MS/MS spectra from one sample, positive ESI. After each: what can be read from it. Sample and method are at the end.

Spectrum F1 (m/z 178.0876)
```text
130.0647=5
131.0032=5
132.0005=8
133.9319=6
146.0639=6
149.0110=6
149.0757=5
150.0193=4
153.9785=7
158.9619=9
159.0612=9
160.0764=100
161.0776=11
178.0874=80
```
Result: Precursor loses H2O to 160.0764. Tentatively 5-Hydroxytryptophol, OCCc1c[nH]c2ccc(O)cc12 (C10H11NO2, [M+H]+). A better scan would help confirm this. tR 2.3 min.
Possible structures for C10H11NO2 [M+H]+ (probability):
- 5-Hydroxytryptophol, OCCc1c[nH]c2ccc(O)cc12, p=0.56
- something else, p=0.44

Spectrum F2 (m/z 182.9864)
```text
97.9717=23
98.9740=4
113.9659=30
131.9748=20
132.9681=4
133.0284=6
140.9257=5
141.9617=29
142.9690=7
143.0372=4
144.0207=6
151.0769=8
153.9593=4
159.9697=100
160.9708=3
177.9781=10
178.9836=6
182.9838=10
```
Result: Likely inorganic or metal-containing ion. tR 2.4 min.

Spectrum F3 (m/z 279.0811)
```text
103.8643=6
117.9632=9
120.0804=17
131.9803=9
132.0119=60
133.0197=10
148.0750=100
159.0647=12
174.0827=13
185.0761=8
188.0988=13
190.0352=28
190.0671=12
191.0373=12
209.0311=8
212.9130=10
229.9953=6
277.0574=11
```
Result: Tentative composition C13H15N2O3S+. tR 2.6 min.

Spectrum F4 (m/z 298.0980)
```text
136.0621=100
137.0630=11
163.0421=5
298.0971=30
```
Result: Likely 5'-methylthioadenosine, CSCC1OC(n2cnc3c(N)ncnc32)C(O)C1O (C11H15N5O3S, [M+H]+). Likely class: 5'-deoxyribonucleosides. tR 2.7 min.
Possible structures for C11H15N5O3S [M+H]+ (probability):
- 5'-methylthioadenosine, CSCC1OC(n2cnc3c(N)ncnc32)C(O)C1O, p=0.81
- something else, p=0.19

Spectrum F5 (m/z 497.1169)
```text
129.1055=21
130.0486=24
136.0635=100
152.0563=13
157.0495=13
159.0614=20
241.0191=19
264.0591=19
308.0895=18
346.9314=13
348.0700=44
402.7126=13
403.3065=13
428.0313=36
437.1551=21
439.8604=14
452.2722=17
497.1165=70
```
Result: Tentative composition C18H22N6O9P+. A better scan would help confirm this. tR 3.1 min.

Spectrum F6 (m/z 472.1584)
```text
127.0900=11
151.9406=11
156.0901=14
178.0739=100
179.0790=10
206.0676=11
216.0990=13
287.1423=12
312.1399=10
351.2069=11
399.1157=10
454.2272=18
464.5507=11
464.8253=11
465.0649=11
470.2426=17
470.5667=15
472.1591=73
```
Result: Likely formula C20H21N7O7 ([M+H]+, ion C20H22N7O7+). Likely class: Carboxylic acids and derivatives. A better scan would help confirm this. tR 3.1 min.
Possible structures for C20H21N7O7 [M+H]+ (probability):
- 10-Formyldihydrofolate, Nc1nc2c(c(=O)[nH]1)N=C(CN(C=O)c1ccc(C(=O)NC(CCC(=O)O)C(=O)O)cc1)CN2, p=0.33
- Nc1nc2c(c(=O)[nH]1)N1C(=O)N(c3ccc(C(=O)NC(CCC(=O)O)C(=O)O)cc3)CC1CN2, p=0.04
- something else, p=0.63

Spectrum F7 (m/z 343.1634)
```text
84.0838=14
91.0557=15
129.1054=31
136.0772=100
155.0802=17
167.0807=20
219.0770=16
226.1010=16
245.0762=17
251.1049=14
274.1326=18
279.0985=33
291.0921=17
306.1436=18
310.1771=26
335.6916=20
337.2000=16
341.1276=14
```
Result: Low-mass fragments fit 136.0772 C8H10NO+, 91.0557 C7H7+. Commonly read as 136.0772 (tyrosine immonium), though other structures fit. No formula scored well. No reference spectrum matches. tR 3.2 min.

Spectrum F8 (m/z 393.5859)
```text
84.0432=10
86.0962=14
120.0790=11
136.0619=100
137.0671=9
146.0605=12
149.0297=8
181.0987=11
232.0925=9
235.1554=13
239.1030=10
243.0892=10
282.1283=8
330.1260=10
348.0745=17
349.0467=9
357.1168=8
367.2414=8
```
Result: Low-mass fragments fit 86.0962 C5H12N+. No formula scored well. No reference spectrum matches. tR 3.3 min.

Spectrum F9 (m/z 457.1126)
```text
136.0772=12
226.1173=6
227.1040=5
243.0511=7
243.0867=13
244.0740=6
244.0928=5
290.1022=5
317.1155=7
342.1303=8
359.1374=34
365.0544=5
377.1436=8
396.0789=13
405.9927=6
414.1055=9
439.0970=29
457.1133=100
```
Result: Precursor loses HNCO to 414.1055, H3PO4 to 359.1374. Likely flavin mononucleotide, Cc1cc2nc3c(O)nc(=O)nc-3n(CC(O)C(O)C(O)COP(=O)(O)O)c2cc1C (C17H21N4O9P, [M+H]+). tR 3.4 min.

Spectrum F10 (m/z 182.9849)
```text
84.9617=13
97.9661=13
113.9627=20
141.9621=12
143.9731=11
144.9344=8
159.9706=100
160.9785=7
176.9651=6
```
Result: Likely inorganic or metal-containing ion. tR 3.4 min.

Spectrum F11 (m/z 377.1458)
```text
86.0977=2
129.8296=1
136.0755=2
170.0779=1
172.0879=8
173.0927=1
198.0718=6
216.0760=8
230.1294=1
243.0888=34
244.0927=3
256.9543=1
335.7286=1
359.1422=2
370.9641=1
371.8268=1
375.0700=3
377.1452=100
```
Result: Tentatively Riboflavin, Cc1cc2nc3c(=O)[nH]c(=O)nc-3n(CC(O)C(O)C(O)CO)c2cc1C (C17H20N4O6, [M+H]+). Likely class: Pteridines and derivatives. tR 3.6 min.
Possible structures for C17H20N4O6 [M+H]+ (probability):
- Riboflavin, Cc1cc2nc3c(=O)[nH]c(=O)nc-3n(CC(O)C(O)C(O)CO)c2cc1C, p=0.54
- something else, p=0.46

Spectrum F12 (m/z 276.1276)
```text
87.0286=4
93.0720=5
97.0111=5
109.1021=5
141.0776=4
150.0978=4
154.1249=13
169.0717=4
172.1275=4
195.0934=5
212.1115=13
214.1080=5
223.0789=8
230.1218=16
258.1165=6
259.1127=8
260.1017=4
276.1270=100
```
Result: Precursor loses H2O to 258.1165, CH2O2 to 230.1218, CH2O2 + H2O to 212.1115. Tentative composition C12H22NO4S+. A better scan would help confirm this. tR 4.0 min.

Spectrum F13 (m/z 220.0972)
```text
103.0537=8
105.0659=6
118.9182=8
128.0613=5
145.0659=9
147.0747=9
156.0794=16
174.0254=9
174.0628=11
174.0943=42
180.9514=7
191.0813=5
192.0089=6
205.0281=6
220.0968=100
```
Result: Precursor loses C2H5NO2 to 145.0659. Composition C12H14NO3+; not identified further. tR 4.0 min.

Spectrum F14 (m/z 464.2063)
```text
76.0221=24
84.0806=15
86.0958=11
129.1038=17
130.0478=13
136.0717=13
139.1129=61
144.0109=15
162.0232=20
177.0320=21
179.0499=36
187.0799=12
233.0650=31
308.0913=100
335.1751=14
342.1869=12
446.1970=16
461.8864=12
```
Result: Precursor loses H2O to 446.1970. [M+H]+ of C19H33N3O8S; probably 4-hydroxynonenal glutathione, CCCCCC(O)C(CC=O)SCC(NC(=O)CCC(N)C(=O)O)C(=O)NCC(=O)O or a near isomer. Likely class: Carboxylic acids and derivatives. tR 4.0 min.
Possible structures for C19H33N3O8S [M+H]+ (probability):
- 4-hydroxynonenal glutathione, CCCCCC(O)C(CC=O)SCC(NC(=O)CCC(N)C(=O)O)C(=O)NCC(=O)O, p=0.39
- GSHNA, CCCCCC1OC(O)CC1SCC(NC(=O)CCC(N)C(=O)O)C(=O)NCC(=O)O, p=0.33
- CCCCCC(O)CC=C(O)NC(CCC(=O)NC(CS)C(=O)NCC(=O)O)C(=O)O, p=0.05
- something else, p=0.23

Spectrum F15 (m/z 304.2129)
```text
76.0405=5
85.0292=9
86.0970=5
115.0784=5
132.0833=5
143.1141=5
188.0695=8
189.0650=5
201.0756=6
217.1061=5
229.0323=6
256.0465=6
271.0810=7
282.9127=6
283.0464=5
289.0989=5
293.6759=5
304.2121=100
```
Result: Composition C15H30NO5+; not identified further. A better scan would help confirm this. tR 4.1 min.

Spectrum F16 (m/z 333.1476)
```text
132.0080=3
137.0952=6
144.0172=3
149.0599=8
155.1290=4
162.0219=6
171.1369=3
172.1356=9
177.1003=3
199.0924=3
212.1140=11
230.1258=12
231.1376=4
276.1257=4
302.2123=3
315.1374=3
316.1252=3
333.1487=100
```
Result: Precursor loses H2O to 315.1374. No formula scored well. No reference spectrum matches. tR 4.2 min.

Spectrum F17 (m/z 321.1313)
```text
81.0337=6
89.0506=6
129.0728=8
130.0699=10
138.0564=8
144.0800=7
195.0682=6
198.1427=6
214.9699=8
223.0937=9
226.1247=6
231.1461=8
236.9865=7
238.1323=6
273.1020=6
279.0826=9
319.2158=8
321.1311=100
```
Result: Composition C15H22NaO6+; not identified further. This ion alone may not settle the call. tR 4.3 min.

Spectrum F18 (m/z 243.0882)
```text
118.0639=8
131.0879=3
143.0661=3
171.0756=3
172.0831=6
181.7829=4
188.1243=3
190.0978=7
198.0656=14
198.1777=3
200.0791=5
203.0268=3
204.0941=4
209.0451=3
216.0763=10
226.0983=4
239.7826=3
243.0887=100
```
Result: [M+H]+ of C12H10N4O2; probably lumichrome, Cc1cc2nc3[nH]c(=O)[nH]c(=O)c3nc2cc1C or a near isomer. tR 4.4 min.

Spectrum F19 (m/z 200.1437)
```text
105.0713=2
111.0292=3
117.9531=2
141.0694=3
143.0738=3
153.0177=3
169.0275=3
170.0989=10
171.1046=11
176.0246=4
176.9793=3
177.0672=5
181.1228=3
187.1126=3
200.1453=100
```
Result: Precursor loses C3H9N to 141.0694. Likely formula C14H17N ([M+H]+, ion C14H18N+). tR 4.4 min.

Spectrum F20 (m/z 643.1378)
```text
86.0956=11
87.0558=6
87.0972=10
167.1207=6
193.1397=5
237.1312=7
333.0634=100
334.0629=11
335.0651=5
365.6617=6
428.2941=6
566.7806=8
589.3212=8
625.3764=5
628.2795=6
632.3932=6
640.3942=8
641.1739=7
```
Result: Tentatively Sulfadimethoxine, COc1cc(NS(=O)(=O)c2ccc(N)cc2)nc(OC)n1 (C12H14N4O4S, [2M+Na]+). This ion alone may not settle the call. tR 4.8 min.

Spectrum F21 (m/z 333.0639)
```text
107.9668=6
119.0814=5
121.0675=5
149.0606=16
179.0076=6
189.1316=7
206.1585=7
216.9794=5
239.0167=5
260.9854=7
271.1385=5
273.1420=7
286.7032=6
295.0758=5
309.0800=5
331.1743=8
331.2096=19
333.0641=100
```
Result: Tentative composition C12H14N4NaO4S+. This ion alone may not settle the call. tR 4.8 min.

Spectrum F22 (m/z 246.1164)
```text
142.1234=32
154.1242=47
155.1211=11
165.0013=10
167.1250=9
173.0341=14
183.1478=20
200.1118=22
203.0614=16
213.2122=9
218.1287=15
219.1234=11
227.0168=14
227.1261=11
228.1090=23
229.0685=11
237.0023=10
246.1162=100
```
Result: Precursor loses CH2O2 to 200.1118. Tentative composition C11H20NO3S+. tR 4.9 min.

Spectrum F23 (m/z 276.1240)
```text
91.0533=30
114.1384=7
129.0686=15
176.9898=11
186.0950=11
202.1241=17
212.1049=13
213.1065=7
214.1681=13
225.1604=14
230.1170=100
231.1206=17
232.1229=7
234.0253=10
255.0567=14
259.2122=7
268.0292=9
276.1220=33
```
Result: Precursor loses C2H2O3 to 202.1241. Likely formula C15H17NO4 ([M+H]+, ion C15H18NO4+). tR 5.1 min.

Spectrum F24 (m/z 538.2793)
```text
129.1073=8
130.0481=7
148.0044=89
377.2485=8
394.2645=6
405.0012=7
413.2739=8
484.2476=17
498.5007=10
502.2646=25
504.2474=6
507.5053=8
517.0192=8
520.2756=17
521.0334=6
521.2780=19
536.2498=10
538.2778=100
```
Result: Precursor loses 3 H2O to 484.2476. No formula scored well. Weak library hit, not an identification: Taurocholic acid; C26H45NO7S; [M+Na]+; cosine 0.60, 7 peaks. tR 5.1 min.

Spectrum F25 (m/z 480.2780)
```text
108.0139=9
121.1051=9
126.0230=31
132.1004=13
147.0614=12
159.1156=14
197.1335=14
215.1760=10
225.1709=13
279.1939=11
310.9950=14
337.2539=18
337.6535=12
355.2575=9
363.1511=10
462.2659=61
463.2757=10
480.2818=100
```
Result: Precursor loses H2O to 462.2659. Tentative composition C26H42NO5S+. tR 5.1 min.

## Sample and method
Organism or sample type: Mus musculus
Acquired on: maXis
Preparation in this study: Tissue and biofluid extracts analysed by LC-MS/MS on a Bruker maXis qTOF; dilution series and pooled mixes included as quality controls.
Treatment: poly I:C, no Streptococcus
Material: colon
Data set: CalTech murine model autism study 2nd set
